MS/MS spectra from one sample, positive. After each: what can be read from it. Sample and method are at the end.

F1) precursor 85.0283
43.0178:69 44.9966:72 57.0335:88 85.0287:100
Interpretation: Ion formula C4H5O2+; adduct and structure open. A better scan would help confirm this. Confidence 0.96. Retention 22.0 min.
Fragment ions: 43.0178 C2H3O+ (loss of C2H2O) | 44.9966 CHO2+ (loss of C3H4) | 57.0335 C3H5O+ (loss of CO) | 85.0287 precursor

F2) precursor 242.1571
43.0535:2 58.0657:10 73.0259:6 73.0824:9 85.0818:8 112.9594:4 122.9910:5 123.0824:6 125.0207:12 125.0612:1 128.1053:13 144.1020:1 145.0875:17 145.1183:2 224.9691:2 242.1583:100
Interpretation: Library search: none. No confident formula. Fragments with one fitting formula: 58.0657 C3H8N+. Retention 22.2 min.

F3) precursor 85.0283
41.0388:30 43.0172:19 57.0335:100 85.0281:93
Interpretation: Ion formula C4H5O2+; adduct and structure open. A better scan would help confirm this. Confidence 0.93. Retention 21.5 min.
Chance of each structure for C4H4O2 [M+H]+: 0.08 2(5H)-Furanone, O=C1C=CCO1 | 0.04 3-methylcyclopropane-1,2-dione, CC1C(=O)C1=O | 0.88 something else
Fragment ions: 41.0388 C3H5+ (loss of CO2) | 43.0172 C2H3O+ (loss of C2H2O) | 57.0335 C3H5O+ (loss of CO) | 85.0281 precursor

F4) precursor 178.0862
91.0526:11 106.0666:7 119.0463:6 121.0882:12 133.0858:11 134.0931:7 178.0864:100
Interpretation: Ion C10H12NO2+, likely [M+H]+ of C10H11NO2; structure open. Retention 22.5 min.

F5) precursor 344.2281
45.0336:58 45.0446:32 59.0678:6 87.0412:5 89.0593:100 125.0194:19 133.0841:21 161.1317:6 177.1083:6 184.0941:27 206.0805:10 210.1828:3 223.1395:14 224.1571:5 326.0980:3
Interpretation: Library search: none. No confident formula. Fragments with one fitting formula: 161.1317 C12H17+, 89.0593 C4H9O2+, 45.0336 C2H5O+. Possible markers: 89.0593 (polyethylene glycol unit). Retention 21.5 min.

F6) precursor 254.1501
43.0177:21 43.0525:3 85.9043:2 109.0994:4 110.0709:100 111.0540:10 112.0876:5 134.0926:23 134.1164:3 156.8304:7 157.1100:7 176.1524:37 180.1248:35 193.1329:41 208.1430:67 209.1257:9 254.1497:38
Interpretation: Likely 2-(hexanoylamino)-3-(1H-imidazol-5-yl)propanoic acid, CCCCCC(=O)NC(Cc1cnc[nH]1)C(=O)O or a close isomer (C12H19N3O3, [M+H]+). Confidence 0.72. Retention 22.1 min.
Fragment ions: 43.0177 C2H3O+ | 110.0709 C5H8N3+ | 112.0876 C5H10N3+ | 134.0926 C4H12N3O2+ | 180.1248 C10H16N2O+• | 193.1329 C11H17N2O+ (loss of CH3NO2) | 254.1497 precursor

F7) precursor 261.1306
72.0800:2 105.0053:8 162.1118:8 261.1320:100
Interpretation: Ion formula probably C10H22NaO6+. This ion alone may not settle the call. Retention 22.5 min.

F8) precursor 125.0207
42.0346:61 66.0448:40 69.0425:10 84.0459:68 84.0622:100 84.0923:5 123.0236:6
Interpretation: Ion formula probably C4H6NaO3+. A better scan would help confirm this. Much of the strong signal is not assigned to this ion. Retention 22.5 min.

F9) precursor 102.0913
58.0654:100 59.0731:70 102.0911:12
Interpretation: Likely Glycine betaine aldehyde, C[N+](C)(C)CC=O or a close isomer (C5H12NO, [M]+). Confidence 0.84. Retention 21.5 min.
Chance of each structure for C5H12NO [M]+: 0.47 Glycine betaine aldehyde, C[N+](C)(C)CC=O | 0.53 something else
Fragment ions: 58.0654 C3H8N+ (loss of C2H4O) | 102.0911 precursor

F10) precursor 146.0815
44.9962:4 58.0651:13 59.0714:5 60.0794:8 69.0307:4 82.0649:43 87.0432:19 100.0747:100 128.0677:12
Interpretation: Ion formula probably C6H12NO3+. A better scan would help confirm this. Confidence 0.61. Retention 22.3 min.
Chance of each structure for C6H11NO3 [M+H]+: 0.13 CN1CC(O)CC1C(=O)O | 0.07 O=C(O)C1CCC(O)CN1 | 0.80 something else
Fragment ions: 58.0651 C3H8N+ (loss of C3H4O3) | 82.0649 C5H8N+ (loss of CH2O2 + H2O) | 87.0432 C4H7O2+ (loss of C2H5NO) | 100.0747 C5H10NO+ (loss of CH2O2)

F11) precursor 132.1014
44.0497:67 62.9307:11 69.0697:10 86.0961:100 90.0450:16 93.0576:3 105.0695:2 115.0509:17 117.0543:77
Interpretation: Likely Leucine, CC(C)CC(N)C(=O)O or a close isomer (C6H13NO2, [M+H]+). Class: Carboxylic acids and derivatives. Confidence 0.76. Retention 20.8 min.
Chance of each structure for C6H13NO2 [M+H]+: 0.76 Leucine, CC(C)CC(N)C(=O)O | 0.24 something else
Fragment ions: 44.0497 C2H6N+ (loss of C4H8O2) | 69.0697 C5H9+ (loss of CH5NO2) | 86.0961 C5H12N+ (loss of CH2O2)

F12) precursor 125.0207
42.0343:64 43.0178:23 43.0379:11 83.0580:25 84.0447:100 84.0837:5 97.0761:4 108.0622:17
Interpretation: Ion formula probably C4H6NaO3+. A better scan would help confirm this. Much of the strong signal is not assigned to this ion. Retention 20.9 min.

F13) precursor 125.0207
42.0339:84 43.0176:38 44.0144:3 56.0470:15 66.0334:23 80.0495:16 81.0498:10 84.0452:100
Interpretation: Ion formula probably C4H6NaO3+. Much of the strong signal is not assigned to this ion. Retention 22.0 min.

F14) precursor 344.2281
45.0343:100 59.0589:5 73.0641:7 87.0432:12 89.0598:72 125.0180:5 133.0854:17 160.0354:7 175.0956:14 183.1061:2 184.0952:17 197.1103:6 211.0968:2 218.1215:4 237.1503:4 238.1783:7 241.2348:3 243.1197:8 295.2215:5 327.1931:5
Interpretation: C14H30O8, seen as [M+NH4]+; assigned to heptaethylene glycol, OCCOCCOCCOCCOCCOCCOCCO. Class: Organooxygen compounds. A better scan would help confirm this. Confidence 0.91. Retention 20.8 min.
Chance of each structure for C14H30O8 [M+NH4]+: 0.91 heptaethylene glycol, OCCOCCOCCOCCOCCOCCOCCO | 0.09 something else
Fragment ions: 45.0343 C2H5O+ | 73.0641 C4H9O+ | 87.0432 C4H7O2+ | 89.0598 C4H9O2+ | 133.0854 C6H13O3+ | 175.0956 C8H15O4+

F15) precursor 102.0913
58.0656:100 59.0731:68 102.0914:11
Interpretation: Likely Glycine betaine aldehyde, C[N+](C)(C)CC=O or a close isomer (C5H12NO, [M]+). Confidence 0.84. Retention 22.1 min.
Chance of each structure for C5H12NO [M]+: 0.47 Glycine betaine aldehyde, C[N+](C)(C)CC=O | 0.53 something else
Fragment ions: 58.0656 C3H8N+ (loss of C2H4O) | 102.0914 precursor

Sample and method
Organism: Homo sapiens
Mass spectrometer: 6545 Q-TOF LC/MS
Study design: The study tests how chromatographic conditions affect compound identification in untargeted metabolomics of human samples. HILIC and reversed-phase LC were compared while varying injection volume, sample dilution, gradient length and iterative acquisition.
This injection: dose: 10 uL injection
Title: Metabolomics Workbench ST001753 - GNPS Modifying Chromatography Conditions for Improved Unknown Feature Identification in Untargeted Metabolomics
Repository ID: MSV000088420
